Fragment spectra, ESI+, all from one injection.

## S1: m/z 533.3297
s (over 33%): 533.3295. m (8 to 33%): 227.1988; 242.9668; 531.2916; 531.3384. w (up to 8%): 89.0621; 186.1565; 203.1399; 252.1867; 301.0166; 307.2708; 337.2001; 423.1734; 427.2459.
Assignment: Tentative composition C27H49O10+. This spectrum alone may not be enough to confirm it. Retention 5.4 min.

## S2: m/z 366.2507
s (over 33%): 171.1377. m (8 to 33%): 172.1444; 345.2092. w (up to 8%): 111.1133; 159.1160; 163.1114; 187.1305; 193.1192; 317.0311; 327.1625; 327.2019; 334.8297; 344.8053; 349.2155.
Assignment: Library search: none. Candidate ion formulas, none certain: C17H36NO7+ (43% of fragment height). Retention 5.5 min.

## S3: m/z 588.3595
s (over 33%): 201.1115 [C10H17O4+]; 588.3655. m (8 to 33%): 89.0579; 133.0685; 133.0857 [C6H13O3+]; 199.1300; 209.9875 [C4H4NO9+]; 245.1393 [C12H21O5+]; 290.1774; 333.1899; 343.1631; 553.3169; 571.3396; 572.3135.
Assignment: Ion C26H54NO13+, likely [M+NH4]+ of C26H50O13; structure open. This scan alone may not settle the call. (p = 0.80). Retention 3.8 min.
Ranked candidates for C26H50O13 [M+NH4]+: O=C(CCCCCCC(=O)OCCOCCOCCOCCOCCO)OCCOCCOCCOCCO (in silico): 14% | other: 86%

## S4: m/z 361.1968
s (over 33%): 200.1296 [C13H16N2+•]; 343.1869 [C16H27N2O6+]; 361.1978 [C16H29N2O7+ precursor]. m (8 to 33%): 86.0958 [C5H12N+]; 199.1763; 201.1299; 218.1344; 229.1528 [C11H21N2O3+]; 307.1653 [C16H23N2O4+]; 307.1945; 325.1769 [C16H25N2O5+]; 344.1835; 345.1998. w (up to 8%): 243.0682.
Assignment: Tentative composition C16H29N2O7+. This scan alone may not settle the call. (p = 0.79). Retention 2.3 min.

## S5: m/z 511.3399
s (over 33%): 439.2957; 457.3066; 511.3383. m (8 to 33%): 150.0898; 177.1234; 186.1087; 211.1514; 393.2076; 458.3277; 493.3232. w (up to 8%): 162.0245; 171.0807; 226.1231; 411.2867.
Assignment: Tentative composition C30H48NaO5+. Another ion of the same compound would help confirm this. Retention 4.6 min.

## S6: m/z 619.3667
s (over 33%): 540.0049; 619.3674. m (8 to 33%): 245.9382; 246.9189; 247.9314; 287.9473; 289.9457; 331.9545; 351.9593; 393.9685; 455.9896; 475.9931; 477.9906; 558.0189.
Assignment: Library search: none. Formula: undetermined. Retention 6.1 min.

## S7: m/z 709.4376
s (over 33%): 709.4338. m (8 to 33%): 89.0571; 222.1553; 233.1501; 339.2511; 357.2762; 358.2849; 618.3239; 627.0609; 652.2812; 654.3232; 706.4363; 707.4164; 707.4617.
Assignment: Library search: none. Formula: undetermined. Retention 5.4 min.

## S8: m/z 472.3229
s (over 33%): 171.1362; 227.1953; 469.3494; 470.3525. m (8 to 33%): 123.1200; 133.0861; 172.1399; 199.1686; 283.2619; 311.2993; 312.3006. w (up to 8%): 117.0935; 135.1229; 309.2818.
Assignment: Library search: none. Formula: undetermined. Small ions: 133.0861 C6H13O3+. Retention 7.9 min.

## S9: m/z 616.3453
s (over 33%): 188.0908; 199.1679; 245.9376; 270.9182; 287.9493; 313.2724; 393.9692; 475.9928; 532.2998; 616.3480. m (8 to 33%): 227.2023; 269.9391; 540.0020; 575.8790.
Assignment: Tentative composition C27H55NO12P+. Retention 5.7 min.

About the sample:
Species: Homo sapiens
Acquired on: maXis
Study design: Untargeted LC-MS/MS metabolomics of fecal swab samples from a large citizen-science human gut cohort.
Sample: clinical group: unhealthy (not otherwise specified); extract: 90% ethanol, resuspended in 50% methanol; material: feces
Data set: AmericanGut3K dataset
